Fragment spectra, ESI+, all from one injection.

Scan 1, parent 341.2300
# vs (70-100%)
109.1013 [C8H13+], 73.0651 [C4H9O+]
# s (30-70%)
323.2224 [C19H31O4+], 291.1951 [C18H27O3+], 173.1176 [C9H17O3+], 155.1068 [C9H15O2+], 137.0963 [C9H13O+], 71.0495 [C4H7O+], 67.0546 [C5H7+]
# m (10-30%)
95.0856 [C7H11+]
Ion C19H33O5+, likely [M+H]+ of C19H32O5; structure open. Confidence 0.82. RT = 3.4 min

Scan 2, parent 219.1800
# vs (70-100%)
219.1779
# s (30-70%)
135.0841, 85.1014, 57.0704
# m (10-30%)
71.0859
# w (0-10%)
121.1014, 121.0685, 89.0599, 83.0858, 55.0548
By mass alone: 71.0859 C5H11+, 57.0704 C4H9+. RT = 4.0 min

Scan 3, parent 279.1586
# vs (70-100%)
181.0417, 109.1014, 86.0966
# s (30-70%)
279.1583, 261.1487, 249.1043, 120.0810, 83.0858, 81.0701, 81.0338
Neutral losses: H2O to 261.1487. By mass alone: 120.0810 C8H10N+, 109.1014 C8H13+, 86.0966 C5H12N+, 83.0858 C6H11+, 81.0701 C6H9+. Often a marker: 120.0810 (phenylalanine immonium), 86.0966 (leucine or isoleucine immonium); isomers are possible. RT = 2.2 min

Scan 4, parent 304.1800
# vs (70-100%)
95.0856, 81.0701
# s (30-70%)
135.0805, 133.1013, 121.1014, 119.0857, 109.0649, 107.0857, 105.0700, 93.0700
By mass alone: 133.1013 C10H13+, 121.1014 C9H13+, 119.0857 C9H11+, 107.0857 C8H11+, 105.0700 C8H9+, 95.0856 C7H11+, 93.0700 C7H9+, 81.0701 C6H9+. RT = 2.9 min

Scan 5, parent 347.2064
# vs (70-100%)
115.0756 [C6H11O2+]
# s (30-70%)
101.0599 [C5H9O2+], 83.0494 [C5H7O+]
# m (10-30%)
133.0861 [C6H13O3+], 97.0650 [C6H9O+], 95.0857 [C7H11+], 93.0700 [C7H9+], 81.0701 [C6H9+], 69.0703 [C5H9+], 55.0548 [C4H7+]
Ion C17H31O7+, likely [M+H]+ of C17H30O7; structure open. Confidence 0.90. RT = 3.8 min

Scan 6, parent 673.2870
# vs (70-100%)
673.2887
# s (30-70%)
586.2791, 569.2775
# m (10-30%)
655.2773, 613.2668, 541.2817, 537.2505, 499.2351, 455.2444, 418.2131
Neutral losses: H2O to 655.2773, C2H4O2 to 613.2668. Ranked ion formulas (unconfirmed): C35H45O13+ (score 0.72, explains 96%). The first would be C35H44O13 as [M+H]+. If C35H45O13+: main product ions: 655.2773 C35H43O12+, 613.2668 C33H41O11+, 569.2775 C32H41O9+, 541.2817 C31H41O8+, 537.2505 C31H37O8+, 499.2351 C28H35O8+, 455.2444 C27H35O6+. RT = 4.1 min

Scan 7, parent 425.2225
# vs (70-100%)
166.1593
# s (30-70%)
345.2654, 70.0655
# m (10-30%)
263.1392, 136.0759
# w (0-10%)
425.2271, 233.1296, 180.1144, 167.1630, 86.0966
Neutral losses: SO3 to 345.2654. By mass alone: 166.1593 C11H20N+, 70.0655 C4H8N+. Often a marker: 70.0655 (proline immonium); isomers are possible. RT = 2.1 min

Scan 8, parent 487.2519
# vs (70-100%)
89.0600 [C4H9O2+]
# s (30-70%)
255.1206, 133.0862 [C6H13O3+]
# m (10-30%)
121.0651 [C8H9O+], 109.0648 [C7H9O+], 87.0441 [C4H7O2+], 86.0966 [C5H12N+], 81.0702 [C6H9+], 70.0655 [C4H8N+], 59.0497 [C3H7O+]
Tentative composition C20H35N6O8+. The call may need more than this one scan. Confidence 0.72. RT = 2.8 min

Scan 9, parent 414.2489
# vs (70-100%)
70.0655
# s (30-70%)
86.0966
# m (10-30%)
229.1550, 137.0599 [C8H9O2+], 135.0805 [C9H11O+], 129.0549 [C6H9O3+], 109.0651 [C7H9O+], 101.0598 [C5H9O2+], 89.0599 [C4H9O2+], 81.0702 [C6H9+]
Tentative composition C21H36NO7+. Confidence 0.57. RT = 2.6 min

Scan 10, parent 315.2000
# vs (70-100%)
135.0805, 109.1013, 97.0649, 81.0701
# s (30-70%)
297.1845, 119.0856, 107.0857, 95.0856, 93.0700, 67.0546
By mass alone: 109.1013 C8H13+, 107.0857 C8H11+, 95.0856 C7H11+, 93.0700 C7H9+, 81.0701 C6H9+, 67.0546 C5H7+. RT = 3.2 min

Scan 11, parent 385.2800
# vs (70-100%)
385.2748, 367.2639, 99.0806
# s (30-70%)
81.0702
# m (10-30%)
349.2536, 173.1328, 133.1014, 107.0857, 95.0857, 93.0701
By mass alone: 173.1328 C13H17+, 133.1014 C10H13+, 107.0857 C8H11+, 95.0857 C7H11+, 93.0701 C7H9+, 81.0702 C6H9+. RT = 3.9 min

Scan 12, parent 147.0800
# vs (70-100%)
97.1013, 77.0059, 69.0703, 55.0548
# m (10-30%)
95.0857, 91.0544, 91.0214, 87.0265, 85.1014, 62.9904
By mass alone: 97.1013 C7H13+, 95.0857 C7H11+, 91.0544 C7H7+, 85.1014 C6H13+, 69.0703 C5H9+, 55.0548 C4H7+. RT = 1.8 min

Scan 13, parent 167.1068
# vs (70-100%)
121.1013 [C9H13+]
# s (30-70%)
167.1069 [C10H15O2+ (precursor)], 93.0700 [C7H9+], 84.9599
# m (10-30%)
149.0963 [C10H13O+], 102.9703, 81.0701 [C6H9+], 69.0702 [C5H9+]
# w (0-10%)
111.1170 [C8H15+], 79.0545 [C6H7+]
Ion C10H15O2+, likely [M+H]+ of C10H14O2; structure open. Confidence 0.72. RT = 3.7 min.
Structure candidates for C10H14O2 [M+H]+, most likely first: Perillic acid, C=C(C)C1CC=C(C(=O)O)CC1: 0.10; myrtenic acid, CC1(C)C2CC=C(C(=O)O)C1C2: 0.06; other: 0.84

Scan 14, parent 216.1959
# vs (70-100%)
62.0605 [C2H8NO+]
# m (10-30%)
199.1694 [C12H23O2+], 95.0856 [C7H11+], 71.0859 [C5H11+]
# w (0-10%)
216.1967 [C12H26NO2+ (precursor)], 198.1854 [C12H24NO+], 155.1434 [C10H19O+], 85.1013 [C6H13+], 81.0701 [C6H9+], 57.0704 [C4H9+]
[M+H]+ of C12H25NO2; best candidate, uncertain: NAE 10:0, CCCCCCCCCC(=O)NCCO. Likely class: Organonitrogen compounds. Confidence 0.65. RT = 3.4 min.
Structure candidates for C12H25NO2 [M+H]+, most likely first: NAE 10:0, CCCCCCCCCC(=O)NCCO: 0.65; 1-(2-hydroxyethylamino)dec-1-en-2-ol, CCCCCCCCC(O)=CNCCO: 0.03; other: 0.32

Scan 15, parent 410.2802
# vs (70-100%)
410.2820 [C25H36N3O2+ (precursor)]
# s (30-70%)
138.1280 [C9H16N+]
# m (10-30%)
259.1445 [C15H19N2O2+], 109.1014 [C8H13+], 70.0656 [C4H8N+]
# w (0-10%)
269.1288 [C16H17N2O2+], 109.0650 [C7H9O+], 107.0856 [C8H11+], 93.0700 [C7H9+], 81.0702 [C6H9+]
[M+H]+ of C25H35N3O2; best candidate, uncertain: Zuranolone, CC1(O)CCC2C(CCC3C2CCC2(C)C(C(=O)Cn4cc(C#N)cn4)CCC32)C1. Confidence 0.58. RT = 2.5 min

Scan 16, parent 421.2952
# vs (70-100%)
147.0443 [C9H7O2+]
# s (30-70%)
95.0857 [C7H11+], 81.0702 [C6H9+]
# m (10-30%)
123.1170 [C9H15+], 109.1014 [C8H13+], 97.1014 [C7H13+], 83.0858 [C6H11+], 69.0703 [C5H9+], 67.0547 [C5H7+]
# w (0-10%)
111.1170 [C8H15+]
[M+H]+ of C25H40O5; a weak lead is O=C(C=Cc1ccc(O)cc1)OC(CCCCCCO)CCCCCCCCCO or something close to it. Confidence 0.51. RT = 4.1 min.
Structure candidates for C25H40O5 [M+H]+, most likely first: O=C(C=Cc1ccc(O)cc1)OC(CCCCCCO)CCCCCCCCCO: 0.32; other: 0.68

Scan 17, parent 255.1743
# vs (70-100%)
255.1738 [C18H23O+ (precursor)], 113.0597, 81.0701 [C6H9+]
# s (30-70%)
197.1327 [C15H17+], 159.1172 [C12H15+], 131.0858 [C10H11+], 109.1014 [C8H13+], 95.0856 [C7H11+], 93.0699 [C7H9+], 67.0546 [C5H7+]
Tentative composition C18H23O+. Confidence 0.55. RT = 2.9 min

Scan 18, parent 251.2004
# vs (70-100%)
95.0856 [C7H11+], 81.0701 [C6H9+]
# s (30-70%)
251.2007 [C16H27O2+ (precursor)], 223.1695 [C14H23O2+], 205.1589 [C14H21O+], 121.1013 [C9H13+], 109.1013 [C8H13+], 107.0856 [C8H11+], 93.0699 [C7H9+], 67.0546 [C5H7+]
Tentatively the lipid FA 15:3 methyl ester (C16H26O2, [M+H]+). Confidence 0.57. RT = 3.4 min

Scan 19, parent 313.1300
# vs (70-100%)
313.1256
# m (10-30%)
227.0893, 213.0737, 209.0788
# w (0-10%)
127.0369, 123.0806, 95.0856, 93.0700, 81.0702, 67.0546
By mass alone: 95.0856 C7H11+, 93.0700 C7H9+, 81.0702 C6H9+, 67.0546 C5H7+. RT = 2.5 min

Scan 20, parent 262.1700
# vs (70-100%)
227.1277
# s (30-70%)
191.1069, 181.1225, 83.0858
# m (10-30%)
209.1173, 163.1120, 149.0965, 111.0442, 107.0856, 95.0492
By mass alone: 83.0858 C6H11+. RT = 2.5 min

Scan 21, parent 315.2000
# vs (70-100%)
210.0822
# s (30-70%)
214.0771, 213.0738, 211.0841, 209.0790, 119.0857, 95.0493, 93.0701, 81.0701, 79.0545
By mass alone: 93.0701 C7H9+, 81.0701 C6H9+, 79.0545 C6H7+. RT = 2.6 min

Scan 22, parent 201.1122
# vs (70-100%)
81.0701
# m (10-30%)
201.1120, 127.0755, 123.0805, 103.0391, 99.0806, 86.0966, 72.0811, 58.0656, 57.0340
By mass alone: 103.0391 C4H7O3+, 81.0701 C6H9+, 72.0811 C4H10N+, 58.0656 C3H8N+, 57.0340 C3H5O+. RT = 1.6 min

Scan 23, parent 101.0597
# vs (70-100%)
55.0548 [C4H7+]
# s (30-70%)
59.0497 [C3H7O+]
# m (10-30%)
101.0599 [C5H9O2+ (precursor)], 83.0494 [C5H7O+], 59.0609, 56.9653
# w (0-10%)
79.0182
Likely 5-valerolactone, O=C1CCCCO1 or a close isomer (C5H8O2, [M+H]+). Likely class: Lactones. Confidence 0.74. RT = 2.8 min.
Structure candidates for C5H8O2 [M+H]+, most likely first: 5-valerolactone, O=C1CCCCO1: 0.12; Gamma-Valerolactone, CC1CCC(=O)O1: 0.04; other: 0.84

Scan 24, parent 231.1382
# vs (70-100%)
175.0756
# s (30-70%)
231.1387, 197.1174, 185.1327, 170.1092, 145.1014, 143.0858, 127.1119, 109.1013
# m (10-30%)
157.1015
Neutral losses: CH2O2 to 185.1327, C4H8 to 175.0756. By mass alone: 157.1015 C12H13+, 145.1014 C11H13+, 143.0858 C11H11+, 109.1013 C8H13+. RT = 2.3 min

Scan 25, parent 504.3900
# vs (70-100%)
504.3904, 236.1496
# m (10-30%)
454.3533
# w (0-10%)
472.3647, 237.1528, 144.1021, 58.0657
Ranked ion formulas (unconfirmed): C27H54NO7+ (score 0.70, explains 94%). If C27H54NO7+: main product ions: 472.3647 C26H50NO6+, 454.3533 C26H48NO5+, 236.1496 C10H22NO5+. RT = 4.4 min

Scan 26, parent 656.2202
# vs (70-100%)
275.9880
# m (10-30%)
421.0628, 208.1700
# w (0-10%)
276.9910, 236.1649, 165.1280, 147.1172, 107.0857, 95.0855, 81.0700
By mass alone: 165.1280 C11H17O+, 147.1172 C11H15+. RT = 4.2 min

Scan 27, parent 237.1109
# vs (70-100%)
193.1203
# s (30-70%)
237.1109 [C13H17O4+ (precursor)]
# m (10-30%)
205.0862 [C12H13O3+], 177.0913 [C11H13O2+], 159.0808 [C11H11O+], 149.0963 [C10H13O+], 137.0598 [C8H9O2+], 131.0858 [C10H11+], 109.0650 [C7H9O+], 101.0598 [C5H9O2+]
Tentative composition C13H17O4+. This scan alone may not settle the call. Confidence 0.87. RT = 2.3 min

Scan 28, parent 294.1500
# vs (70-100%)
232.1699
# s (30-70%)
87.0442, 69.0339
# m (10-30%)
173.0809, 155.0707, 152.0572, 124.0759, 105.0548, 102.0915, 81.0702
By mass alone: 105.0548 C4H9O3+, 87.0442 C4H7O2+, 81.0702 C6H9+, 69.0339 C4H5O+. RT = 2.3 min

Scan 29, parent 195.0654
# vs (70-100%)
153.0549 [C8H9O3+]
# s (30-70%)
125.0599 [C7H9O2+]
# m (10-30%)
135.0806, 135.0442 [C8H7O2+], 111.0442 [C6H7O2+]
# w (0-10%)
195.0655 [C10H11O4+ (precursor)], 121.0650 [C8H9O+], 120.0810, 91.0544 [C7H7+], 89.0599
[M+H]+ of C10H10O4; a weak lead is Vanillin acetate, COc1cc(C=O)ccc1OC(C)=O or something close to it. Confidence 0.51. RT = 1.9 min.
Structure candidates for C10H10O4 [M+H]+, most likely first: Vanillin acetate, COc1cc(C=O)ccc1OC(C)=O: 0.36; (5-formyl-2-methoxyphenyl) acetate, COc1ccc(C=O)cc1OC(C)=O: 0.07; other: 0.57

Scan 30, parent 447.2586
# vs (70-100%)
115.0756 [C6H11O2+]
# s (30-70%)
101.0599 [C5H9O2+], 83.0494 [C5H7O+]
# m (10-30%)
129.0912 [C7H13O2+], 97.0650 [C6H9O+], 69.0703 [C5H9+], 55.0548 [C4H7+]
# w (0-10%)
133.0862 [C6H13O3+], 73.0652 [C4H9O+]
Tentative composition C22H39O9+. Confidence 0.63. RT = 4.2 min

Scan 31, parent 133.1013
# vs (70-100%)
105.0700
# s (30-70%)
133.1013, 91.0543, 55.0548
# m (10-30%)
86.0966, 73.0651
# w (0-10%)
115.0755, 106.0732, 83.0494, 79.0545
Neutral losses: C2H4 to 105.0700, C3H6 to 91.0543, C6H6 to 55.0548. By mass alone: 105.0700 C8H9+, 91.0543 C7H7+, 79.0545 C6H7+, 55.0548 C4H7+. Often a marker: 91.0543 (benzyl or tropylium); isomers are possible. RT = 2.8 min

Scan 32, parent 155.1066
# vs (70-100%)
113.0962 [C7H13O+]
# s (30-70%)
97.0649 [C6H9O+]
# m (10-30%)
155.1067 [C9H15O2+ (precursor)], 95.0856 [C7H11+], 67.0546 [C5H7+]
# w (0-10%)
114.0995, 113.9638, 109.1013 [C8H13+]
Ion C9H15O2+, likely [M+H]+ of C9H14O2; structure open. Confidence 0.87. RT = 3.3 min.
Structure candidates for C9H14O2 [M+H]+, most likely first: non-5-ene-2,4-dione, CCCC=CC(=O)CC(C)=O: 0.08; 4-methyloct-3-ene-2,7-dione, CC(=O)C=C(C)CCC(C)=O: 0.08; 3-ethylideneheptane-2,6-dione, CC=C(CCC(C)=O)C(C)=O: 0.05; non-3-ene-2,7-dione, CCC(=O)CCC=CC(C)=O: 0.03; other: 0.76

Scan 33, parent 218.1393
# vs (70-100%)
137.0600 [C8H9O2+]
# m (10-30%)
169.0863 [C9H13O3+], 109.0651 [C7H9O+], 91.0544 [C7H7+], 86.0966, 79.0545 [C6H7+], 62.0605
# w (0-10%)
121.0649 [C8H9O+], 81.0701 [C6H9+], 72.0811
Tentative composition C10H20NO4+. Confidence 0.60. RT = 1.9 min

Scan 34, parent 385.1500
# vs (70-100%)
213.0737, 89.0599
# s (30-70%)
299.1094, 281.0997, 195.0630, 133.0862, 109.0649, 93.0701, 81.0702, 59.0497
By mass alone: 93.0701 C7H9+, 89.0599 C4H9O2+, 81.0702 C6H9+, 59.0497 C3H7O+. Often a marker: 89.0599 (polyethylene glycol unit); isomers are possible. RT = 2.7 min

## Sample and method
Source given for the study: environmental samples
Instrument: Q Exactive
Preparation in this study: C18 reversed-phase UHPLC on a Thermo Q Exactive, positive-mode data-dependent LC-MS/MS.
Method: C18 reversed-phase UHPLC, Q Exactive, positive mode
Data set: EMP 500 Metabolomics
MassIVE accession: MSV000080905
